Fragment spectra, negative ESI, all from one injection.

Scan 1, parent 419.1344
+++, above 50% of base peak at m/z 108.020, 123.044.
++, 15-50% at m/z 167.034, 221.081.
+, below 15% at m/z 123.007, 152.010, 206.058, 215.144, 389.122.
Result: Best ion formula, uncertain: C21H23O9-.

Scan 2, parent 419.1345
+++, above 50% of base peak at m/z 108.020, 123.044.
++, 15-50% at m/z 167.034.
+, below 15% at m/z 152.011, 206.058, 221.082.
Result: Best ion formula, uncertain: C21H23O9-.

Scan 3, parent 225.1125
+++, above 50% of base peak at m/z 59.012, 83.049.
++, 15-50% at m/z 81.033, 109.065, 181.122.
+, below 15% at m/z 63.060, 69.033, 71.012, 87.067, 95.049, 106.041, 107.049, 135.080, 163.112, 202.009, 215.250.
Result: Likely formula C12H18O4 ([M-H]-, ion C12H17O4-).

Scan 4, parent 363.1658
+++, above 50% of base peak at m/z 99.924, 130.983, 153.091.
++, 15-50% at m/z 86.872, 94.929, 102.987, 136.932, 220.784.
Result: Best ion formula, uncertain: C16H27O9-. This scan alone may not settle the call. Some main peaks are unassigned, so the spectrum may be mixed.

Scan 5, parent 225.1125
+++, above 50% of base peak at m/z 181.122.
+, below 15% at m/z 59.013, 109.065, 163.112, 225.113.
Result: Likely formula C12H18O4 ([M-H]-, ion C12H17O4-).

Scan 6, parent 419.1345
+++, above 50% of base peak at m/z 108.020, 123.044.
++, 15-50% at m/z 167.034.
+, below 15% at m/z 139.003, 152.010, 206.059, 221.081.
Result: Best ion formula, uncertain: C21H23O9-.

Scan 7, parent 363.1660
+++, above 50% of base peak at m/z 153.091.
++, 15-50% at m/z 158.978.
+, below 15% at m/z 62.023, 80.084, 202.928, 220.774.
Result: The ion is C16H27O9-.

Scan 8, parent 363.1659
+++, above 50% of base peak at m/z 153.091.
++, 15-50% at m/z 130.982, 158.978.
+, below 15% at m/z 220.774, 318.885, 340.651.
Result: Best ion formula, uncertain: C16H27O9-.
